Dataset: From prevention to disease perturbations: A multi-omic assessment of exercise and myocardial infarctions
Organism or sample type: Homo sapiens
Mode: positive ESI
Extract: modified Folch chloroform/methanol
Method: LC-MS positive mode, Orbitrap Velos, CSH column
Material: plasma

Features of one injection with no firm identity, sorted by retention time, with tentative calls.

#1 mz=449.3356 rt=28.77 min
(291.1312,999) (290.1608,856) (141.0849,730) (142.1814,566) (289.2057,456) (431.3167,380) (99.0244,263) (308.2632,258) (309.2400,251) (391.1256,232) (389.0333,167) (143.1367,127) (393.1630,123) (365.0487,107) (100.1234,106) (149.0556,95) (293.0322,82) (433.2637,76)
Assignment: Best ion formula, uncertain: C26H45N2O4+. A better scan would help confirm this. Some main peaks are unassigned, so the spectrum may be mixed.

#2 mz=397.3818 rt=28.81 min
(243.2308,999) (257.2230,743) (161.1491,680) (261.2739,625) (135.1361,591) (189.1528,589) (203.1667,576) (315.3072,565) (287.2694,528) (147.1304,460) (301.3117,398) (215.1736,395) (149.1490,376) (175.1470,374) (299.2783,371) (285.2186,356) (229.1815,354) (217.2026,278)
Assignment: Best ion formula, uncertain: C29H49+. A better scan would help confirm this. Some main peaks are unassigned, so the spectrum may be mixed.

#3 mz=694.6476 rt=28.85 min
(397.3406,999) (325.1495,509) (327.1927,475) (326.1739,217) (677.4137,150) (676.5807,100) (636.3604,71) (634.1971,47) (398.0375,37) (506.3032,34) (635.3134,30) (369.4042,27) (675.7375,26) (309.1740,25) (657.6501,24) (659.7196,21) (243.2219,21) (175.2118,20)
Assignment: Best ion formula, uncertain: C47H84NO2+. A better scan would help confirm this. Some main peaks are unassigned, so the spectrum may be mixed.

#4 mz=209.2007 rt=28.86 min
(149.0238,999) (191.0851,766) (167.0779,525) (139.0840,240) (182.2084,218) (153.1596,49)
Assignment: The ion is C13H25N2+. A better scan would help confirm this. Some main peaks are unassigned, so the spectrum may be mixed.

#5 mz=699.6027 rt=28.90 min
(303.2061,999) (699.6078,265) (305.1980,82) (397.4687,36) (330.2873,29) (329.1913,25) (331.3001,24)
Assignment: The ion is C47H80NaO2+. A better scan would help confirm this.

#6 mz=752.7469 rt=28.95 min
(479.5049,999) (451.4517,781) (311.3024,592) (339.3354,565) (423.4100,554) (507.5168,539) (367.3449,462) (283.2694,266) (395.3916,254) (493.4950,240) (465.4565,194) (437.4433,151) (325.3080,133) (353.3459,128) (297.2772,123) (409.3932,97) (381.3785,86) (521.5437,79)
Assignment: Best ion formula, uncertain: C48H98NO4+.

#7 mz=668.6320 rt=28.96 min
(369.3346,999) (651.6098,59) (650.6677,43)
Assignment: Best ion formula, uncertain: C45H82NO2+. Some main peaks are unassigned, so the spectrum may be mixed.

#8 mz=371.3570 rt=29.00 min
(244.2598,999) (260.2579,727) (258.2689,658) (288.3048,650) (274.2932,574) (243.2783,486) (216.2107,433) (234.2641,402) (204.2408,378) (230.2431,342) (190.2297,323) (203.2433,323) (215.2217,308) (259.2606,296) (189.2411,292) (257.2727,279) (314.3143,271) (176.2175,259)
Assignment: Best ion formula, uncertain: C27H45+. The selected precursor is its M+2 isotope peak.

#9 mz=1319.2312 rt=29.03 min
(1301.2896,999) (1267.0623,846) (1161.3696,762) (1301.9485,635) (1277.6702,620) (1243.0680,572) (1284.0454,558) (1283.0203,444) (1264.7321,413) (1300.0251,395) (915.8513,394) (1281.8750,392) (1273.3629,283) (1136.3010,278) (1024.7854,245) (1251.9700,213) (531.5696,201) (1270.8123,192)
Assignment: The ion is C90H160NO4+. Another ion of the same compound would help confirm this. Some main peaks are unassigned, so the spectrum may be mixed.

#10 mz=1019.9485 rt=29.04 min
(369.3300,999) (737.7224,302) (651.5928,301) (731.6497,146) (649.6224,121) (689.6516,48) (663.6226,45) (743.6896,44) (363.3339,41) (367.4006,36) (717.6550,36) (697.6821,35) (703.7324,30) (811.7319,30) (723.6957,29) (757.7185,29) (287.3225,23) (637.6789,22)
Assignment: Best ion formula, uncertain: C72H123O2+. A better scan would help confirm this. Some main peaks are unassigned, so the spectrum may be mixed.

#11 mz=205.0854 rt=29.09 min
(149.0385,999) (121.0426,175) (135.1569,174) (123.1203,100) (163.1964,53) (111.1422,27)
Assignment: Ion C12H13O3+, likely [M+H]+ of C12H12O3; structure open.

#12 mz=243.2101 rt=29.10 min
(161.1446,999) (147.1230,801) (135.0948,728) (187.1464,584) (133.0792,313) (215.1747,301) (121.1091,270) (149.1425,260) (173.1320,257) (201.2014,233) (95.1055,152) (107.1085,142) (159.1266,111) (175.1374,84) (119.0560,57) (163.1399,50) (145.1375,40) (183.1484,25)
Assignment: The ion is C18H27+. A better scan would help confirm this. Some main peaks are unassigned, so the spectrum may be mixed.

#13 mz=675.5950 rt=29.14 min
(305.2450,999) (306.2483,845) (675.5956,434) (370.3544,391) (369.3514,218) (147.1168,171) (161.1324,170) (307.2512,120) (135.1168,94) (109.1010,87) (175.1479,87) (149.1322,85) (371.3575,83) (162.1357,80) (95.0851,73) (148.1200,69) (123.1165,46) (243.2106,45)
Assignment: By mass alone: 161.1324 C12H17+, 149.1322 C11H17+, 147.1168 C11H15+, 135.1168 C10H15+, 109.1010 C8H13+, 95.0851 C7H11+. Formula: undetermined. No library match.

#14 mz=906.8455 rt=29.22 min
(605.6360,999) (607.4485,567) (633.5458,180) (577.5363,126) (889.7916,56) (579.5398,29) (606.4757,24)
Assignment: Best ion formula, uncertain: C57H112NO6+.

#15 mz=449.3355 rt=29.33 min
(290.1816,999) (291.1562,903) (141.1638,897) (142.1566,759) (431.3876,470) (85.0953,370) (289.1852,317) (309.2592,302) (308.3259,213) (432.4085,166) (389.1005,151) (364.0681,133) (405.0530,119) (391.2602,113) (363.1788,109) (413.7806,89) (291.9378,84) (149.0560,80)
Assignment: Best ion formula, uncertain: C26H45N2O4+. A better scan would help confirm this. Some main peaks are unassigned, so the spectrum may be mixed.

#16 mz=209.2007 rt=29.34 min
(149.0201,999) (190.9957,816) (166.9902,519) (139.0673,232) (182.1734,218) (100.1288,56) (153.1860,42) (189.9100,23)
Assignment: The ion is C13H25N2+. A better scan would help confirm this. Some main peaks are unassigned, so the spectrum may be mixed.

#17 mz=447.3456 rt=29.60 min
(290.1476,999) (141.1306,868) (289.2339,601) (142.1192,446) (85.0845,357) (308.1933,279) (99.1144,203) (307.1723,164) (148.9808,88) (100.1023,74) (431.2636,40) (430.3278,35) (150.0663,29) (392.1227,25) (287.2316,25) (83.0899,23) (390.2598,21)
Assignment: Best ion formula, uncertain: C28H47O4+. A better scan would help confirm this. Some main peaks are unassigned, so the spectrum may be mixed.

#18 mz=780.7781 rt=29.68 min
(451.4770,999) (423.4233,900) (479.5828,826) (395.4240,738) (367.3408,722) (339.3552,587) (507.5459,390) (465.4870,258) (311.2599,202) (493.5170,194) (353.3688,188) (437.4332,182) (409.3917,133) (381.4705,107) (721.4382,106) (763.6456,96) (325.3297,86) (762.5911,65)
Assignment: Best ion formula, uncertain: C50H102NO4+.

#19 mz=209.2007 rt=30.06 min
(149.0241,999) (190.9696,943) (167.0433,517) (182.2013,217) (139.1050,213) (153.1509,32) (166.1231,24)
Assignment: The ion is C13H25N2+. A better scan would help confirm this. Some main peaks are unassigned, so the spectrum may be mixed.

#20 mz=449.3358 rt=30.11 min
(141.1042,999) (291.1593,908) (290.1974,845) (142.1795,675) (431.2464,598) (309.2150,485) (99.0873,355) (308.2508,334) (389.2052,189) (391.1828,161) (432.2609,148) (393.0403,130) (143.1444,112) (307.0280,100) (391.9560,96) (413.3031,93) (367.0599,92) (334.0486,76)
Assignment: Best ion formula, uncertain: C26H45N2O4+. A better scan would help confirm this.

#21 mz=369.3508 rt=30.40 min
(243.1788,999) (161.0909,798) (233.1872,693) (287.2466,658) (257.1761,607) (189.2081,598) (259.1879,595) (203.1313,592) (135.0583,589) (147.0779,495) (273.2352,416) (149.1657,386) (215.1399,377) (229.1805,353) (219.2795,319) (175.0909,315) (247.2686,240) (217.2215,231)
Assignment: The ion is C27H45+. A better scan would help confirm this. Some main peaks are unassigned, so the spectrum may be mixed.

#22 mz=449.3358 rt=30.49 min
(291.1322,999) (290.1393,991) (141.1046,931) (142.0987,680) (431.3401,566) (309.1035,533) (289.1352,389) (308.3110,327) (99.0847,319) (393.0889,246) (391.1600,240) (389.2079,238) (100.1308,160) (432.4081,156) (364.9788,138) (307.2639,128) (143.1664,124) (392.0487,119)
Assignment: Best ion formula, uncertain: C26H45N2O4+. A better scan would help confirm this. Some main peaks are unassigned, so the spectrum may be mixed.

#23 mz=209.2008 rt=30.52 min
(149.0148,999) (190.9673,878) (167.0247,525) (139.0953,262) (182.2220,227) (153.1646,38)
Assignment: Reads as siloxane background ion. A better scan would help confirm this.

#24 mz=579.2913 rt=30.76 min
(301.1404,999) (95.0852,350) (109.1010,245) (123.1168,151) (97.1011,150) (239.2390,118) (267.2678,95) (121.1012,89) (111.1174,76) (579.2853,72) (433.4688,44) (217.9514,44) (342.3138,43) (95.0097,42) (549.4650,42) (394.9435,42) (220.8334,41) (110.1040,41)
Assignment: Best ion formula, uncertain: C32H44NaO8+.
Assigned peaks: 95.0097 C3H4NaO2+ | 95.0852 C7H11+ | 97.1011 C7H13+ | 109.1010 C8H13+ | 111.1174 C8H15+ | 121.1012 C9H13+ | 123.1168 C9H15+ | 267.2678 C18H35O+ | 301.1404 C16H22NaO4+

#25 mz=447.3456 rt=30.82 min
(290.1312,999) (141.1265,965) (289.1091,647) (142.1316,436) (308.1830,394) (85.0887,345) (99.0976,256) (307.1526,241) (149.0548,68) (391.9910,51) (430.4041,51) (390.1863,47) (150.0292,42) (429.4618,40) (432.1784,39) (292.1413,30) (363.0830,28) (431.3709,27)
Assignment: Best ion formula, uncertain: C28H47O4+. Some main peaks are unassigned, so the spectrum may be mixed.
